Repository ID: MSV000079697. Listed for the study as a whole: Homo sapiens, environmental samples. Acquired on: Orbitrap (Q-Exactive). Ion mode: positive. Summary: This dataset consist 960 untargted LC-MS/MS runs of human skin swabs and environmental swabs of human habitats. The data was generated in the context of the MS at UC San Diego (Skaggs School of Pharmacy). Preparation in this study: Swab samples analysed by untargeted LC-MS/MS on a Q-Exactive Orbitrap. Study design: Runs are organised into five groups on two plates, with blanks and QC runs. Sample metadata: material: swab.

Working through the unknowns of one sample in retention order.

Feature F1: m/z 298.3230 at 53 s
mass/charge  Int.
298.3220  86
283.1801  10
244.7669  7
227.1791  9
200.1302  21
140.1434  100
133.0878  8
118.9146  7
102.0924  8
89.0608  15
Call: Low-mass fragments fit 140.1434 C9H18N+. Formula: undetermined. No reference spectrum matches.

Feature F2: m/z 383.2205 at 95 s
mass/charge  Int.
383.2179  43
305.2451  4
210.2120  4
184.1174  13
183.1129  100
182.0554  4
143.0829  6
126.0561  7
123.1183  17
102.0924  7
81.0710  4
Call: Low-mass fragments fit 126.0561 C6H8NO2+, 102.0924 C5H12NO+. Formula: undetermined. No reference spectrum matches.

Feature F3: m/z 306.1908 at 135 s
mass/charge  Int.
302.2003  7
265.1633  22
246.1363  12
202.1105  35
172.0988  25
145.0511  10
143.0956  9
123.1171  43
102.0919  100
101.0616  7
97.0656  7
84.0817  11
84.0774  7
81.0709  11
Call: C14H28NO6+; most likely C14H27NO6 as [M+H]+. No structure assigned. A better scan would help confirm this.
Structure candidates for C14H27NO6 [M+H]+, most likely first: 17% O=C(CCCCCCCC(=O)OCC(O)CO)NCCO (in silico); 83% none of these
Annotated peaks: 145.0511 C6H9O4+ (C8H19NO2 lost); 102.0919 C5H12NO+; 97.0656 C6H9O+; 84.0817 C5H10N+; 81.0709 C6H9+

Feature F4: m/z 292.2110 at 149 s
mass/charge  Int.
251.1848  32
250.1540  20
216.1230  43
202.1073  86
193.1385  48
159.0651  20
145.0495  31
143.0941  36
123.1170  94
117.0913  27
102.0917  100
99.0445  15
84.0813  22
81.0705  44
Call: Low-mass fragments fit 117.0913 C6H13O2+, 102.0917 C5H12NO+, 84.0813 C5H10N+, 81.0705 C6H9+. Commonly read as 84.0813 (lysine or pipecolate immonium), though other structures fit. Candidate ion formulas, none certain: C14H30NO5+, score 0.18. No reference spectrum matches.

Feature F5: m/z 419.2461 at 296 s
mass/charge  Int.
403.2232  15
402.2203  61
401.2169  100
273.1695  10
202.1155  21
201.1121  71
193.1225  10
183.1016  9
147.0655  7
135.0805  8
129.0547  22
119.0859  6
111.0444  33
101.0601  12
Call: Precursor loses NH3 to 402.2203. Low-mass fragments fit 119.0859 C9H11+, 111.0444 C6H7O2+, 101.0601 C5H9O2+. Formula: undetermined. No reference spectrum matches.

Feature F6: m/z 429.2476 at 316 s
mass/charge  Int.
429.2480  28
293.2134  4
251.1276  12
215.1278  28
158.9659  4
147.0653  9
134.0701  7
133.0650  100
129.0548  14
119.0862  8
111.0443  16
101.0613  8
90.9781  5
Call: C22H37O8+; most likely C22H36O8 as [M+H]+. No structure assigned. A better scan would help confirm this.
Structure candidates, most likely first: 33% CC1(C)COC(=O)CCCCC(=O)OCC(C)(C)COC(=O)CCCCC(=O)OC1 as [M+H]+; 4% 1,7-dioxacyclotridecane-8,13-dione, O=C1CCCCC(=O)OCCCCCO1 as [2M+H]+; 63% none of these
Annotated peaks: 429.2480 C22H37O8+ (precursor); 293.2134 C18H29O3+ (C4H8O5 lost); 251.1276 C14H19O4+ (C8H18O4 lost); 215.1278 C11H19O4+; 147.0653 C6H11O4+; 133.0650 C9H9O+; 129.0548 C6H9O3+; 119.0862 C9H11+; 111.0443 C6H7O2+

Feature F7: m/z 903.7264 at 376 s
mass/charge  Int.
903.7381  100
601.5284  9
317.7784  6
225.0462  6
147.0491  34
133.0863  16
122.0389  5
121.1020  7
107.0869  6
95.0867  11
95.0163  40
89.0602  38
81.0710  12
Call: Low-mass fragments fit 133.0863 C6H13O3+, 121.1020 C9H13+, 89.0602 C4H9O2+. Commonly read as 133.0863 (polyethylene glycol unit), 89.0602 (polyethylene glycol unit), though other structures fit. Formula: undetermined. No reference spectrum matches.

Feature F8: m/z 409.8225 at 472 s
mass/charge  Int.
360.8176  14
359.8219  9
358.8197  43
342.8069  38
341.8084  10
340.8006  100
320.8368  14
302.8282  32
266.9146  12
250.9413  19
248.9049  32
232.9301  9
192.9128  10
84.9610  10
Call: Likely inorganic or metal-containing ion.
